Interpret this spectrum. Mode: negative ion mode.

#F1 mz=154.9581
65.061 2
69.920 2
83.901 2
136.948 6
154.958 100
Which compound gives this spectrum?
Likely inorganic or metal-containing ion. The spectrum may be mixed. Retention time: 1058 s. Collision energy 35.

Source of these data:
Source: Homo sapiens
Acquired on: Thermo Q Exactive Orbitrap
Treatment: IL-2 and IL-15 stimulation
Time: day 3
Material: primary NK cells from blood
Dataset: Primary human and mouse NK cell metabolomics
Accession: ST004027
